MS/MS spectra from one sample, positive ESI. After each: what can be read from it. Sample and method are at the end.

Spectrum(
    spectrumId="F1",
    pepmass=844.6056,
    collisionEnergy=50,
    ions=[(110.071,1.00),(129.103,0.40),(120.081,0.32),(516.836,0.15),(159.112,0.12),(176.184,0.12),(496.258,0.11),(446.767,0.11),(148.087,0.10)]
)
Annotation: Low-mass fragments fit 159.112 C7H15N2O2+, 129.103 C6H13N2O+, 110.071 C5H8N3+. Commonly read as 110.071 (histidine immonium), though other structures fit. The spectrum may be mixed. Eluted at 14.2 min.

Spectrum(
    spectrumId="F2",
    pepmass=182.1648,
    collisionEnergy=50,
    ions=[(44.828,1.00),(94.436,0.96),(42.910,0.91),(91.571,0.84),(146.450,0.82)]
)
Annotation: Tentative composition C10H20N3+. A better scan would help confirm this. Some main peaks are unassigned, so the spectrum may be mixed. Eluted at 14.2 min.

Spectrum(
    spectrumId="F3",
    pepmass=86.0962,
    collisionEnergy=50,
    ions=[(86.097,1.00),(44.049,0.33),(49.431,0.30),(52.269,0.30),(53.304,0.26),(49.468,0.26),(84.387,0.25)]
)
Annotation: The ion is C5H12N+. A better scan would help confirm this. Eluted at 14.2 min.

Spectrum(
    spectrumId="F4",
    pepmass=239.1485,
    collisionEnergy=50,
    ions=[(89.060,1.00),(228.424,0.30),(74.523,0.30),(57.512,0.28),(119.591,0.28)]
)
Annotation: The ion is C10H23O6+. A better scan would help confirm this. Eluted at 14.2 min.

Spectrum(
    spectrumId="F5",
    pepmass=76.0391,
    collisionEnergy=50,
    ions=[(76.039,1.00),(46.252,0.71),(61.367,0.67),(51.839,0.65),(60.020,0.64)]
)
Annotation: Tentative composition C2H6NO2+. A better scan would help confirm this. Some main peaks are unassigned, so the spectrum may be mixed. Eluted at 14.2 min.

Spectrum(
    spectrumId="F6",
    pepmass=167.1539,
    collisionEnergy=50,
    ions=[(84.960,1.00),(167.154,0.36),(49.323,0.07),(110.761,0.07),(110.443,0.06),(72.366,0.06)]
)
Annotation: Likely inorganic or metal-containing ion. A better scan would help confirm this. (p = 0.78) The spectrum may be mixed. Eluted at 14.2 min.

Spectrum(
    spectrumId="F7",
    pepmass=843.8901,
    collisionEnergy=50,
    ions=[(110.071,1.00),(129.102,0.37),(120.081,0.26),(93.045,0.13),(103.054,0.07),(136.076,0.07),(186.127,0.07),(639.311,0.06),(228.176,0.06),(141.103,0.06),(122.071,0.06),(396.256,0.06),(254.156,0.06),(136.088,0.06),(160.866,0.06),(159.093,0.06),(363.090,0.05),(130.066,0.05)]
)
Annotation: Low-mass fragments fit 136.076 C8H10NO+, 129.102 C6H13N2O+, 122.071 C6H8N3+, 120.081 C8H10N+, 110.071 C5H8N3+, 103.054 C8H7+, 93.045 C5H5N2+. Commonly read as 120.081 (phenylalanine immonium), 110.071 (histidine immonium), though other structures fit. The spectrum may be mixed. Eluted at 14.2 min.

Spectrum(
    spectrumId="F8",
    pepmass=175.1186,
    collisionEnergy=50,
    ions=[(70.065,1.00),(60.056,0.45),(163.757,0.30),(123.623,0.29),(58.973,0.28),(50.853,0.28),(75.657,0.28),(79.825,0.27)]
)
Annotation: Likely formula C6H14N4O2 ([M+H]+, ion C6H15N4O2+). Some main peaks are unassigned, so the spectrum may be mixed. Eluted at 14.2 min.

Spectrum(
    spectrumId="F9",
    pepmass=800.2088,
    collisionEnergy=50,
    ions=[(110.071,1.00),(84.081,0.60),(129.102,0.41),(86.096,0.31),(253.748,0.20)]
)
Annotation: Low-mass fragments fit 129.102 C6H13N2O+, 86.096 C5H12N+, 84.081 C5H10N+. Commonly read as 86.096 (leucine or isoleucine immonium), 84.081 (lysine or pipecolate immonium), though other structures fit. The spectrum may be mixed. Eluted at 14.2 min.

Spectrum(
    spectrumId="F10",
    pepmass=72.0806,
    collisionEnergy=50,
    ions=[(72.081,1.00,"C4H10N+ precursor"),(55.054,0.16,"C4H7+ loss of NH3"),(44.049,0.07,"C2H6N+ loss of C2H4"),(57.058,0.05),(62.371,0.04),(56.266,0.04)]
)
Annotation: Likely formula C4H9N ([M+H]+, ion C4H10N+). (p = 0.90). Eluted at 14.2 min.
Ranked candidates: 0.21 Pyrrolidine, C1CCNC1 as [M+H]+; 0.05 1-amino-2-methylpropan-2-ol, CC(C)(O)CN as [M+H-H2O]+; 0.74 not listed

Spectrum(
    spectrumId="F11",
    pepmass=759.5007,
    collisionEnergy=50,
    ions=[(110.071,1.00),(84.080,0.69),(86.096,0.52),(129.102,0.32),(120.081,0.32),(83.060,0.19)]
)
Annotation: Low-mass fragments fit 129.102 C6H13N2O+, 110.071 C5H8N3+, 86.096 C5H12N+, 84.080 C5H10N+, 83.060 C4H7N2+. Commonly read as 110.071 (histidine immonium), 86.096 (leucine or isoleucine immonium), 84.080 (lysine or pipecolate immonium), though other structures fit. Eluted at 14.3 min.

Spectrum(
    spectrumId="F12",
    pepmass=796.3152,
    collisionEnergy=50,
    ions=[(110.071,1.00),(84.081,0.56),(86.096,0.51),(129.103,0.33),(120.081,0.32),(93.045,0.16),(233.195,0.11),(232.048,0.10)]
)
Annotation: Low-mass fragments fit 129.103 C6H13N2O+, 120.081 C8H10N+, 110.071 C5H8N3+, 93.045 C5H5N2+, 86.096 C5H12N+, 84.081 C5H10N+. Commonly read as 120.081 (phenylalanine immonium), 110.071 (histidine immonium), 86.096 (leucine or isoleucine immonium), though other structures fit. The spectrum may be mixed. Eluted at 14.3 min.

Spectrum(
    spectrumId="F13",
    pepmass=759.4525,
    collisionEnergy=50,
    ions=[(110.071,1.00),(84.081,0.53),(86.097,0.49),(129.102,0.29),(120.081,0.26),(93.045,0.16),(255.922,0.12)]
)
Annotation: Low-mass fragments fit 129.102 C6H13N2O+, 120.081 C8H10N+, 110.071 C5H8N3+, 86.097 C5H12N+, 84.081 C5H10N+. Commonly read as 120.081 (phenylalanine immonium), 110.071 (histidine immonium), 86.097 (leucine or isoleucine immonium), though other structures fit. The spectrum may be mixed. Eluted at 14.3 min.

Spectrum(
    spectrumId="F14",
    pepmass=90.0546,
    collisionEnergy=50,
    ions=[(44.049,1.00,"C2H6N+ loss of CH2O2"),(72.081,0.44),(80.180,0.16),(41.734,0.13)]
)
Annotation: Tentatively Alanine, CC(N)C(=O)O (C3H7NO2, [M+H]+). Class: Carboxylic acids and derivatives. (p = 0.51). Eluted at 14.3 min.
Ranked candidates for C3H7NO2 [M+H]+: 0.51 Alanine, CC(N)C(=O)O; 0.13 Sarcosine, CNCC(=O)O; 0.36 not listed

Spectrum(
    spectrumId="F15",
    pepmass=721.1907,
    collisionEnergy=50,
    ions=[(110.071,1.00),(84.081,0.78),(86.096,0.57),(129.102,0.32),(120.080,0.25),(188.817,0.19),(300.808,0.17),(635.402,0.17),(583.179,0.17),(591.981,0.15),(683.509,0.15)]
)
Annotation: Low-mass fragments fit 129.102 C6H13N2O+, 120.080 C8H10N+, 110.071 C5H8N3+, 86.096 C5H12N+, 84.081 C5H10N+. Commonly read as 120.080 (phenylalanine immonium), 110.071 (histidine immonium), 86.096 (leucine or isoleucine immonium), though other structures fit. The spectrum may be mixed. Eluted at 14.3 min.

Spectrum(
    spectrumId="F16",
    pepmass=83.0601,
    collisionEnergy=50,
    ions=[(42.034,1.00,"C2H4N+ loss of C2H3N"),(83.060,0.28,"C4H7N2+ precursor"),(54.087,0.03),(69.016,0.03)]
)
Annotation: The ion is C4H7N2+. A better scan would help confirm this. (p = 0.98). Eluted at 14.3 min.

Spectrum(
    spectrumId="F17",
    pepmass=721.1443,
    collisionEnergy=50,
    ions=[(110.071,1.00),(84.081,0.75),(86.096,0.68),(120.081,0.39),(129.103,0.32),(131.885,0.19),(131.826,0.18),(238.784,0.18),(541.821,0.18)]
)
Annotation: Low-mass fragments fit 120.081 C8H10N+, 110.071 C5H8N3+, 86.096 C5H12N+, 84.081 C5H10N+. Commonly read as 120.081 (phenylalanine immonium), 110.071 (histidine immonium), 86.096 (leucine or isoleucine immonium), though other structures fit. The spectrum may be mixed. Eluted at 14.3 min.

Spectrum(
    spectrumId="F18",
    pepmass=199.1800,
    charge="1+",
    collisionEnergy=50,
    ions=[(74.096,1.00,"C4H12N+"),(68.079,0.20),(99.206,0.19),(52.172,0.17),(53.270,0.17),(46.568,0.17)]
)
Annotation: Likely formula C11H22N2O ([M+H]+, ion C11H23N2O+). A better scan would help confirm this. (p = 0.89). Eluted at 14.3 min.
Ranked candidates for C11H22N2O [M+H]+: 0.18 3-cyclohexyl-1,1-diethylurea, CCN(CC)C(=O)NC1CCCCC1; 0.82 not listed

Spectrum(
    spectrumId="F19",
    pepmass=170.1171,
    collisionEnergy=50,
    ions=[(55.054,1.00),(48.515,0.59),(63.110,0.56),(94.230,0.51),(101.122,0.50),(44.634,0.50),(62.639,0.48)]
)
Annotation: The ion is C9H16NO2+. A better scan would help confirm this. Some main peaks are unassigned, so the spectrum may be mixed. Eluted at 14.3 min.

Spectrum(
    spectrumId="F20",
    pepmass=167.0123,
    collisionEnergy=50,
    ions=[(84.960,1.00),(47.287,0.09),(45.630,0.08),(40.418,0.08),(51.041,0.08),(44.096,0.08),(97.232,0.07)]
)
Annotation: Reads as calcium adduct ion (CaC5H7N2O2+). A better scan would help confirm this. (p = 0.87). Eluted at 14.3 min.

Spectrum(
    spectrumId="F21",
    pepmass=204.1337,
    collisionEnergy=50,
    ions=[(84.080,1.00,"C5H10N+"),(129.103,0.46,"C6H13N2O+ loss of C2H5NO2"),(130.086,0.31,"C6H12NO2+ loss of C2H6N2O")]
)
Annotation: [M+H]+ of C8H17N3O3; a weak lead is GK dipeptide, NCCCCC(NC(=O)CN)C(=O)O or something close to it. Class: Carboxylic acids and derivatives. (p = 0.51). Eluted at 14.3 min.
Ranked candidates for C8H17N3O3 [M+H]+: 0.51 GK dipeptide, NCCCCC(NC(=O)CN)C(=O)O; 0.10 lysylglycine, NCCCCC(N)C(=O)NCC(=O)O; 0.39 not listed

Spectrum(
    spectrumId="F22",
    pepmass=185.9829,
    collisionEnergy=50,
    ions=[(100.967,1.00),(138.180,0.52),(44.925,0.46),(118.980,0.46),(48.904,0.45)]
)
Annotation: Likely inorganic or metal-containing ion. (p = 0.65). Eluted at 14.3 min.

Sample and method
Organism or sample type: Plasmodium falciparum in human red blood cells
Acquired on: Thermo Orbitrap Exploris 240
Run details: health: infected; strain: PfD7-GFP; time: 8 h; treatment: vehicle (DMSO); material: red blood cells; chromatography: HILIC; Atlantis Premier BEH Z-HILIC (100 x 2.1mm, 1.7um)
Title: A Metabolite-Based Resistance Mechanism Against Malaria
